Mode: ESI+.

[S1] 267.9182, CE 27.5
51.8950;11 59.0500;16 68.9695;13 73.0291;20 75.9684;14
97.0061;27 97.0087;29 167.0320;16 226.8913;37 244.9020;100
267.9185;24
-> Reads as inorganic or metal-containing ion. A better scan would help confirm this. Estimated probability 0.78. The spectrum may be mixed. Retention 33.8 min.

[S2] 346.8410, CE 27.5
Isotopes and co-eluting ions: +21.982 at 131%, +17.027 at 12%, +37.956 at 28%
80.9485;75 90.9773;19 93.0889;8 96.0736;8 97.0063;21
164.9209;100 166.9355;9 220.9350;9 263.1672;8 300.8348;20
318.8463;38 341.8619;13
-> Reads as inorganic or metal-containing ion. Estimated probability 0.80. Retention 33.9 min.

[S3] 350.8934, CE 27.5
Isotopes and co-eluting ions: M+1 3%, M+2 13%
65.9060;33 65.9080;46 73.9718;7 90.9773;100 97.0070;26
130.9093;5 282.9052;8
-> Reads as inorganic or metal-containing ion. Estimated probability 0.80. Retention 33.9 min.

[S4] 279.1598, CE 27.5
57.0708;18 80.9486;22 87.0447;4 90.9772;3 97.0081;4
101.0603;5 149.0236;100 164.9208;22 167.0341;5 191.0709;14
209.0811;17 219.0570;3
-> [M+H]+ of C16H22O4; a weak lead is Dibutyl phthalate, CCCCOC(=O)c1ccccc1C(=O)OCCCC or something close to it. Likely class: Benzene and substituted derivatives. Estimated probability 0.65. The spectrum may be mixed. Retention 33.8 min.
Peak assignments: 57.0708 C4H9+ | 101.0603 C5H9O2+ | 149.0236 C8H5O3+ | 167.0341 C8H7O4+ | 191.0709 C11H11O3+ loss of C5H12O | 209.0811 C11H13O4+ loss of C5H10
Possible structures for C16H22O4 [M+H]+ (probability): Dibutyl phthalate, CCCCOC(=O)c1ccccc1C(=O)OCCCC: 0.65 | Diisobutyl phthalate, CC(C)COC(=O)c1ccccc1C(=O)OCC(C)C: 0.07 | none of these: 0.28

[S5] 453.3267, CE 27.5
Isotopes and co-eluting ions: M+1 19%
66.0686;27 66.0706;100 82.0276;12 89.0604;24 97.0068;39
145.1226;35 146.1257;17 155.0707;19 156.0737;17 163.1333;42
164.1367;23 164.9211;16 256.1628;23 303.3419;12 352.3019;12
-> The ion is C22H46NO8+. What was isolated is the M+1 isotope of that ion. Retention 33.9 min.

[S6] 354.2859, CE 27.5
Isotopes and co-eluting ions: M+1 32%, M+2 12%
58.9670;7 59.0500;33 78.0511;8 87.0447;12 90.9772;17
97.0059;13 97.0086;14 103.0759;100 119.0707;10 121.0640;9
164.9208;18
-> [M+NH4]+ of C17H36O6; best candidate, uncertain: CCCCOCCOCCOCOCCOCCOCCCC. A better scan would help confirm this. Estimated probability 0.56. Retention 33.9 min.
Peak assignments: 59.0500 C3H7O+ | 87.0447 C4H7O2+ | 103.0759 C5H11O2+ | 119.0707 C5H11O3+
Possible structures for C17H36O6 [M+NH4]+ (probability): CCCCOCCOCCOCOCCOCCOCCCC: 0.56 | none of these: 0.44

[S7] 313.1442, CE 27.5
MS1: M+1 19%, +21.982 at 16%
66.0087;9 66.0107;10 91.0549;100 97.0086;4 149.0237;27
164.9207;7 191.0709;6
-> [M+H]+ of C19H20O4; probably Benzyl butyl phthalate, CCCCOC(=O)c1ccccc1C(=O)OCc1ccccc1 or a near isomer. Likely class: Benzene and substituted derivatives. Estimated probability 0.80. Retention 33.8 min.
Peak assignments: 91.0549 C7H7+ | 149.0237 C8H5O3+ | 191.0709 C11H11O3+
Possible structures for C19H20O4 [M+H]+ (probability): Benzyl butyl phthalate, CCCCOC(=O)c1ccccc1C(=O)OCc1ccccc1: 0.80 | none of these: 0.20

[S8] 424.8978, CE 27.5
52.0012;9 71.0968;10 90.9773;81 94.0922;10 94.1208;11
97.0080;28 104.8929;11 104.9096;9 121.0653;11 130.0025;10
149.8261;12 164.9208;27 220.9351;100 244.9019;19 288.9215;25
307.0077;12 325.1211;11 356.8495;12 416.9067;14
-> Reads as inorganic or metal-containing ion. Estimated probability 0.80. The spectrum may be mixed. Retention 33.9 min.

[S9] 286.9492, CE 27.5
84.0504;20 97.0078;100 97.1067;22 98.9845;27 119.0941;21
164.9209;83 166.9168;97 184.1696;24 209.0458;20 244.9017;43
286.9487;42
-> Reads as inorganic or metal-containing ion. Estimated probability 0.80. The spectrum may be mixed. Retention 33.8 min.

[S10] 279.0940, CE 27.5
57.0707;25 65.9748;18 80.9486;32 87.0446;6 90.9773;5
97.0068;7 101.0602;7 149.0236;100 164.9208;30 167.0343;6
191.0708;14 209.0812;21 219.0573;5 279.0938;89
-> Ion formula probably C18H16OP+. Some main peaks are unassigned, so the spectrum may be mixed. The spectrum may be mixed. Retention 33.9 min.

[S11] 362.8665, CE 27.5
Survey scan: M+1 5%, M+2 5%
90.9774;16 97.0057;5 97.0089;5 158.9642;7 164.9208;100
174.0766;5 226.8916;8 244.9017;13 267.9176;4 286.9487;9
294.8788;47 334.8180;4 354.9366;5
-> Reads as inorganic or metal-containing ion. Estimated probability 0.80. Retention 33.9 min.

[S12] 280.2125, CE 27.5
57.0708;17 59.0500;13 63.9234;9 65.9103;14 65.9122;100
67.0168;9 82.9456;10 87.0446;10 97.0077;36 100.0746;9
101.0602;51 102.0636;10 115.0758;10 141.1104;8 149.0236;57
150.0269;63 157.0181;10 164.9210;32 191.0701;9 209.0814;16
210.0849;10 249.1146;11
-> By mass alone: 59.0500 C3H7O+, 57.0708 C4H9+. The spectrum may be mixed. Retention 33.9 min.

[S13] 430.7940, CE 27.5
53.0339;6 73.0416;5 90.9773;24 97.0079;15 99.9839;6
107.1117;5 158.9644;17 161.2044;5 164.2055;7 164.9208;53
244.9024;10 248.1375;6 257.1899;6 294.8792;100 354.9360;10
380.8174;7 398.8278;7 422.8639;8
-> Reads as inorganic or metal-containing ion. Estimated probability 0.80. The spectrum may be mixed. Retention 33.8 min.

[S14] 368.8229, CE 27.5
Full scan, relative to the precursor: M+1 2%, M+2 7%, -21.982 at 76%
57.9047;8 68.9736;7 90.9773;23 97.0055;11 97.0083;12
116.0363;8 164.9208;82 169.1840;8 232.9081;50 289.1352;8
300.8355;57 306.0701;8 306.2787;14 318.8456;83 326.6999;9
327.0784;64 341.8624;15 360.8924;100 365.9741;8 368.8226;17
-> Reads as inorganic or metal-containing ion. Estimated probability 0.80. Retention 33.9 min.

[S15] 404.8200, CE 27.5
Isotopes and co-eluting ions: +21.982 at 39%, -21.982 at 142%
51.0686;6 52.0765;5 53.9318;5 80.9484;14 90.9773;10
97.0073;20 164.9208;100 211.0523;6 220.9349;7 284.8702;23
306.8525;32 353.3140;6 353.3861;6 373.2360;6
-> Reads as inorganic or metal-containing ion. Estimated probability 0.80. Retention 33.9 min.

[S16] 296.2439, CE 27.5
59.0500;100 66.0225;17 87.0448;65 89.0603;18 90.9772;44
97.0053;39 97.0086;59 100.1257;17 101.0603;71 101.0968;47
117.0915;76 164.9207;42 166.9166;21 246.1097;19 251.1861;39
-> Ion formula probably C14H34NO5+. This spectrum alone may not be enough to confirm it. Estimated probability 0.81. The spectrum may be mixed. Retention 33.9 min.
Peak assignments: 59.0500 C3H7O+ | 87.0448 C4H7O2+ | 89.0603 C4H9O2+ | 101.0603 C5H9O2+ | 101.0968 C6H13O+ | 117.0915 C6H13O2+ | 251.1861 C12H27O5+ loss of C2H7N
Possible structures for C14H30O5 [M+NH4]+ (probability): 1-[2-[2-[2-(2-ethoxyethoxy)ethoxy]ethoxy]ethoxy]butane, CCCCOCCOCCOCCOCCOCC: 0.35 | none of these: 0.65

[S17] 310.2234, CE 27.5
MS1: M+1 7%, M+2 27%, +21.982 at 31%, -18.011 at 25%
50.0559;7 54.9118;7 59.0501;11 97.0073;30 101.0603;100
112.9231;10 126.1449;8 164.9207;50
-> By mass alone: 101.0603 C5H9O2+, 59.0501 C3H7O+. Retention 33.9 min.

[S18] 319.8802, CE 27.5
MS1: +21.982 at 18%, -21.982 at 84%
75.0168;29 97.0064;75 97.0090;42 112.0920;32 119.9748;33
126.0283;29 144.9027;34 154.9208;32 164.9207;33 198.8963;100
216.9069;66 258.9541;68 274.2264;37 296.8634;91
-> Reads as inorganic or metal-containing ion. Estimated probability 0.80. Retention 33.9 min.

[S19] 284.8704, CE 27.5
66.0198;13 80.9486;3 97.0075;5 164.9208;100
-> Reads as inorganic or metal-containing ion. Estimated probability 0.80. The spectrum may be mixed. Retention 33.9 min.

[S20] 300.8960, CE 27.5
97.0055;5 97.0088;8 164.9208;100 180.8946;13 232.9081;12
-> Reads as inorganic or metal-containing ion. Estimated probability 0.80. The spectrum may be mixed. Retention 33.9 min.

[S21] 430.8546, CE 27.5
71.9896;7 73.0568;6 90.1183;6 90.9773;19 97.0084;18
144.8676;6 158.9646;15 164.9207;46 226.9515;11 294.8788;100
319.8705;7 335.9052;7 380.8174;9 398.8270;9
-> Reads as inorganic or metal-containing ion. Estimated probability 0.80. The spectrum may be mixed. Retention 33.8 min.

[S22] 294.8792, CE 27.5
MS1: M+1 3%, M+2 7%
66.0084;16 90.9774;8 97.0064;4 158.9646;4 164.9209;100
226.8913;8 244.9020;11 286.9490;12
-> Reads as inorganic or metal-containing ion. Estimated probability 0.80. Retention 33.8 min.

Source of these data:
Organism: Homo sapiens
MS platform: Thermo Q Exactive Orbitrap
Extract: hexane phase
Strain: TERT-hWA
Treatment: adipogenic differentiation cocktail
Material: Adipocyte spheroids
Time: day 12
Method: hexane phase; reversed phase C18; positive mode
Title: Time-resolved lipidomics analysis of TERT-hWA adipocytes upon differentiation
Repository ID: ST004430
